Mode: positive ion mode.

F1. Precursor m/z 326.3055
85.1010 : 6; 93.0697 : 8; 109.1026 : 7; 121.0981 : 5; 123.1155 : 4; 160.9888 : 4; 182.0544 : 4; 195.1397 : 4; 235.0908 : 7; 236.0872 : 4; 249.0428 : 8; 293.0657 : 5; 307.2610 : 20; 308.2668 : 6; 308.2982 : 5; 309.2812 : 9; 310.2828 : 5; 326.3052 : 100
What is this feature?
Ion formula C20H40NO2+; adduct and structure open. RT 6.8 min.

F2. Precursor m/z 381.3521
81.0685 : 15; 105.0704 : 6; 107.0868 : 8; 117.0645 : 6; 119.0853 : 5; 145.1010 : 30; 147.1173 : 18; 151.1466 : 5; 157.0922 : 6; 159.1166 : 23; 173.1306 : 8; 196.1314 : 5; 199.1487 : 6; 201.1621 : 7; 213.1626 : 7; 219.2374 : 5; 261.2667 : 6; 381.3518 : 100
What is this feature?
Ion formula C28H45+; adduct and structure open. A better scan would help confirm this. RT 6.7 min.

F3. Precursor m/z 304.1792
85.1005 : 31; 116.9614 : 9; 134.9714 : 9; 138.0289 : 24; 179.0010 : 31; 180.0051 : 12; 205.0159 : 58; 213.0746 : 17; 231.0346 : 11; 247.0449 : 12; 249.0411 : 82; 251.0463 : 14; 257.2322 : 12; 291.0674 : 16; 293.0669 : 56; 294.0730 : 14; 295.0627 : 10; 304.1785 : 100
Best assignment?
By mass alone: 85.1005 C6H13+. No confident formula. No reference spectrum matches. RT 6.7 min.

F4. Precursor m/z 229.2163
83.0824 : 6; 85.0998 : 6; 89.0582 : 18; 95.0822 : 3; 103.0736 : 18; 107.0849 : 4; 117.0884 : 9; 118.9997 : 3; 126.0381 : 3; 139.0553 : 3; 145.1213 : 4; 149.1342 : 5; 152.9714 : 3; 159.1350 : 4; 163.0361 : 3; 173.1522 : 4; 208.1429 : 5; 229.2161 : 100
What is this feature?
Ion formula C14H29O2+; adduct and structure open. A better scan would help confirm this. RT 6.8 min.

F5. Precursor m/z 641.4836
85.0999 : 9 (C6H13+); 89.0584 : 47 (C4H9O2+); 99.1161 : 7 (C7H15+); 113.1324 : 7 (C8H17+); 127.1462 : 7; 133.0854 : 69 (C6H13O3+); 134.0872 : 7; 177.1113 : 45 (C8H17O4+); 183.2119 : 10; 221.1374 : 16 (C10H21O5+); 265.1632 : 9 (C12H25O6+); 271.2624 : 14 (C17H35O2+); 315.2897 : 17; 459.2798 : 38 (C20H43O11+ (C13H26 lost)); 460.2826 : 9; 607.3495 : 24; 608.3452 : 10; 641.4842 : 100 (precursor)
Which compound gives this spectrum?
Tentatively C13-Alcohol-10-ethoxylate, CCCCCCCCCCCCCOCCOCCOCCOCCOCCOCCOCCOCCOCCOCCO or a related isomer (C33H68O11, [M+H]+). Class: Organooxygen compounds. Confidence 0.51. RT 6.5 min.
Candidates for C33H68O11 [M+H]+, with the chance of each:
- C13-Alcohol-10-ethoxylate, CCCCCCCCCCCCCOCCOCCOCCOCCOCCOCCOCCOCCOCCOCCO: 34%
- CC(C)CCCCCCCCCCOCCOCCOCCOCCOCCOCCOCCOCCOCCOCCO: 3%
- other: 63%

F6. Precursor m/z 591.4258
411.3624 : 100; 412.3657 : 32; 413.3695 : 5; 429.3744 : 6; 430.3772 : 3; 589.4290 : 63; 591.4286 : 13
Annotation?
Ion C35H59O7+, likely [M+H]+ of C35H58O7; structure open. RT 7.1 min.

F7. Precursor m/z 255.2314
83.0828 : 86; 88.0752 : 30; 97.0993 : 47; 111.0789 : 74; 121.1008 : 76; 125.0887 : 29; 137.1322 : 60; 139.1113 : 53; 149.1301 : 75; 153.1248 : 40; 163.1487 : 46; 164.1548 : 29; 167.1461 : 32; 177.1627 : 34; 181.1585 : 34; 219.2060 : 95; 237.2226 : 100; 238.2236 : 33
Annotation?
Ion formula C16H31O2+; adduct and structure open. Some main peaks are unassigned, so the spectrum may be mixed. RT 7.0 min.

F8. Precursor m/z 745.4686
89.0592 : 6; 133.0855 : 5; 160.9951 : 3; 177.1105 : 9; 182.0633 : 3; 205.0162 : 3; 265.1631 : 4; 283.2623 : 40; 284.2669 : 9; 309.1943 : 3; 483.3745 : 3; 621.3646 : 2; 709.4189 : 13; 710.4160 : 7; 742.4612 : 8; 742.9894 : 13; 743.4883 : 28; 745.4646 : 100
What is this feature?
By mass alone: 133.0855 C6H13O3+, 89.0592 C4H9O2+. Commonly read as 89.0592 (polyethylene glycol unit), though other structures fit. No confident formula. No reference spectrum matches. RT 7.0 min.

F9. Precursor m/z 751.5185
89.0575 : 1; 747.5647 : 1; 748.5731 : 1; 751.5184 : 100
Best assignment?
Ion formula C37H76NaO13+; adduct and structure open. Another ion of the same compound would help confirm this. RT 6.5 min.

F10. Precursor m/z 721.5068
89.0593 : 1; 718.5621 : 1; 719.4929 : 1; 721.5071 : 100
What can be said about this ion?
Ion formula probably C36H74NaO12+. Another ion of the same compound would help confirm this. RT 6.9 min.

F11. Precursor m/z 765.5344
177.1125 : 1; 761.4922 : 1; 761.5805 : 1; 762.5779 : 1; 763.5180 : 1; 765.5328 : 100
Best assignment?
Ion formula probably C38H78NaO13+. Another ion of the same compound would help confirm this. RT 6.9 min.

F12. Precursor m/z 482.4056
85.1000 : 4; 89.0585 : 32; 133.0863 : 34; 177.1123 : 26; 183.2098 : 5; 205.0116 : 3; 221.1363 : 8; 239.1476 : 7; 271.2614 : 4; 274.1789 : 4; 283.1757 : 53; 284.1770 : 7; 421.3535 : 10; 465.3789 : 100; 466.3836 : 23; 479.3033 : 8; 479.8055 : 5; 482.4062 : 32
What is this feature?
Ion formula C25H56NO7+; adduct and structure open. A better scan would help confirm this. RT 6.7 min.

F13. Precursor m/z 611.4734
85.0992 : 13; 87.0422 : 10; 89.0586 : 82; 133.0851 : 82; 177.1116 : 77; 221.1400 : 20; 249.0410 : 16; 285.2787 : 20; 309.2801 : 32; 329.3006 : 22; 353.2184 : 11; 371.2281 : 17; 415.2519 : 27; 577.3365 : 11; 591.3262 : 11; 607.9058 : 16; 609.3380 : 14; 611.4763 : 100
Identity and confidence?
By mass alone: 133.0851 C6H13O3+. Commonly read as 133.0851 (polyethylene glycol unit), though other structures fit. No confident formula. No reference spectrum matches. RT 7.1 min.

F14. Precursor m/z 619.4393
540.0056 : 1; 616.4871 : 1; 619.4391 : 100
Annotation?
Ion formula probably C31H64NaO10+. Another ion of the same compound would help confirm this. RT 6.5 min.

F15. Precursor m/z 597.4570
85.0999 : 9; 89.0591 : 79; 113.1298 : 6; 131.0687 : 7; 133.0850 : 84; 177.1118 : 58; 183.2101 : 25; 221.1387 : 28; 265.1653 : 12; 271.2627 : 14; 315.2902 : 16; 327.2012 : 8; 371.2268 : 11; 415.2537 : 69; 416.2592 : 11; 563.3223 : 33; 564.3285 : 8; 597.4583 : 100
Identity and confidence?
By mass alone: 89.0591 C4H9O2+. Commonly read as 89.0591 (polyethylene glycol unit), though other structures fit. No confident formula. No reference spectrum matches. RT 6.6 min.

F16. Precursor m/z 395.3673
81.0685 : 8; 85.1011 : 3 (C6H13+); 95.0844 : 3 (C7H11+); 97.0994 : 3; 105.0693 : 3 (C8H9+); 107.0844 : 3 (C8H11+); 131.0853 : 4 (C10H11+); 133.1005 : 8 (C10H13+); 145.1005 : 13 (C11H13+); 147.1158 : 8 (C11H15+); 159.1157 : 12 (C12H15+); 161.1319 : 3 (C12H17+); 173.1320 : 5 (C13H17+); 199.1492 : 3; 241.1936 : 3 (C18H25+ (C11H22 lost)); 255.2096 : 4 (C19H27+ (C10H20 lost)); 275.2734 : 3; 395.3670 : 100 (precursor)
Best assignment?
Ion formula probably C29H47+. Class: Steroids and steroid derivatives. Confidence 0.88. RT 7.0 min.
Candidates, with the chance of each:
- Ikshusterol, CCC(CCC(C)C1CCC2C3C(O)C=C4CC(O)CCC4(C)C3CCC12C)C(C)C as [M+H-2H2O]+: 19%
- Stigmast-4-ene-3,6-diol, CCC(CCC(C)C1CCC2C3CC(O)C4=CC(O)CCC4(C)C3CCC12C)C(C)C as [M+H-2H2O]+: 4%
- CCC(CCC(C)C1CCC2C3C=CC4=CC=CCC4(C)C3CCC12C)C(C)C as [M+H]+: 4%
- other: 73%

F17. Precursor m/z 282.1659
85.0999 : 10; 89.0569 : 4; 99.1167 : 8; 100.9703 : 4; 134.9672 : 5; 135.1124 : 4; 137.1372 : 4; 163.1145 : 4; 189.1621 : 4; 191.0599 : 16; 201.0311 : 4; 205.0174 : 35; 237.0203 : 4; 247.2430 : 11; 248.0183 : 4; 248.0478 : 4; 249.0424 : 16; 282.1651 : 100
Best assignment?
By mass alone: 135.1124 C5H15N2O2+, 99.1167 C7H15+. No confident formula. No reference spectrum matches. RT 6.7 min.

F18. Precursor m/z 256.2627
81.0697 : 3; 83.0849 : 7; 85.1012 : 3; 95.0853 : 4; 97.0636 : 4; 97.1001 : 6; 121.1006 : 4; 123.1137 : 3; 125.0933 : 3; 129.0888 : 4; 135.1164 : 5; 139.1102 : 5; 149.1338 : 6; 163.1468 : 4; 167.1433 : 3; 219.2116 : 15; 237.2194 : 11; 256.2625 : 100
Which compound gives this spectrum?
Ion formula probably C16H34NO+. A better scan would help confirm this. RT 6.9 min.

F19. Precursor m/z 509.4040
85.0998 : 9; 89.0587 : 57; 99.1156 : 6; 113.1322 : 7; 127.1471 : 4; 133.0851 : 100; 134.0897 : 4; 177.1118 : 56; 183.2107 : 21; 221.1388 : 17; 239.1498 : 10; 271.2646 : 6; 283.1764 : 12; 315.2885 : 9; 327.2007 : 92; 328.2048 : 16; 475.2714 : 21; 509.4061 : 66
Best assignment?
Formula candidates: C27H57O8+ 0.51. Top candidate: [M+H]+ of C27H56O8. Under C27H57O8+: fragment formulas: 327.2007 C14H31O8+, 315.2885 C19H39O3+, 183.2107 C13H27+, 127.1471 C9H19+, 113.1322 C8H17+, 99.1156 C7H15+. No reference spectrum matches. RT 6.7 min.

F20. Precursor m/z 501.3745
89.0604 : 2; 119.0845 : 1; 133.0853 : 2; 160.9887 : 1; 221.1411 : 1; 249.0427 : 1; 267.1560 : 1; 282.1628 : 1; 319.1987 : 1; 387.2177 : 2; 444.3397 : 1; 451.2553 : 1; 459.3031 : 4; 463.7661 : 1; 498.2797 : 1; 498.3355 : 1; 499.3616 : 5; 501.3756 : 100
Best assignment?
Ion formula probably C26H54NaO7+. A better scan would help confirm this. RT 6.7 min.

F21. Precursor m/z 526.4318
85.1010 : 7 (C6H13+); 89.0588 : 38; 113.1310 : 5 (C8H17+); 133.0852 : 48; 177.1125 : 19; 183.2122 : 9; 221.1398 : 7; 283.1769 : 10; 315.2895 : 5; 327.2009 : 56 (C14H31O8+ (C13H29N lost)); 328.2069 : 8; 465.3771 : 14 (C25H53O7+ (C2H7NO lost)); 466.3814 : 5; 509.4052 : 100; 510.4066 : 31; 511.4102 : 8; 523.8357 : 5; 526.4318 : 98 (precursor)
Identity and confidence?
Ion formula probably C27H60NO8+. Another ion of the same compound would help confirm this. Confidence 0.83. RT 6.7 min.

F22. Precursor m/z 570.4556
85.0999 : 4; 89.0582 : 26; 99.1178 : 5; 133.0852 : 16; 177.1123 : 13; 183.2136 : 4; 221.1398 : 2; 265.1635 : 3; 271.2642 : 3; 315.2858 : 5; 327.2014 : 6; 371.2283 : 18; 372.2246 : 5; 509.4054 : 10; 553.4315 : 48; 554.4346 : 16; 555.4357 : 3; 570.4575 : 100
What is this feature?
Ion formula C29H64NO9+; adduct and structure open. A better scan would help confirm this. RT 6.7 min.

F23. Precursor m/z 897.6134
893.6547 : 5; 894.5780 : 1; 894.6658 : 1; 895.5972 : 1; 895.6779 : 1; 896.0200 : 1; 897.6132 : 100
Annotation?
Ion formula probably C44H90NaO16+. Another ion of the same compound would help confirm this. RT 6.8 min.

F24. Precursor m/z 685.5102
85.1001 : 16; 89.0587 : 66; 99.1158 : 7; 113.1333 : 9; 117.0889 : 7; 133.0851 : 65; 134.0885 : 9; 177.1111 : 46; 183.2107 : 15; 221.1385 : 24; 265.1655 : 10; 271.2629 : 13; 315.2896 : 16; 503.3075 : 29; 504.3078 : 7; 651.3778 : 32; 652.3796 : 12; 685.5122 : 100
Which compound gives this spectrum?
By mass alone: 133.0851 C6H13O3+, 99.1158 C7H15+, 89.0587 C4H9O2+, 85.1001 C6H13+. Commonly read as 133.0851 (polyethylene glycol unit), 89.0587 (polyethylene glycol unit), though other structures fit. Formula candidates: C36H69N4O8+ 0.13. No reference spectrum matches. RT 6.5 min.

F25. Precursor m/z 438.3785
89.0585 : 55; 99.1153 : 6; 133.0861 : 49; 160.0439 : 6; 177.1114 : 17; 183.2107 : 9 (C13H27+); 195.1211 : 10 (C8H19O5+); 196.1215 : 5; 239.1492 : 56; 257.2450 : 5; 337.0903 : 6; 377.3221 : 8; 421.3521 : 100 (C23H49O6+ (NH3 lost)); 422.3529 : 27; 423.3588 : 12; 435.7838 : 6; 436.2827 : 5; 438.3810 : 12 (precursor)
Best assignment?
Ion formula probably C23H52NO6+. Another ion of the same compound would help confirm this. Confidence 0.75. RT 6.7 min.
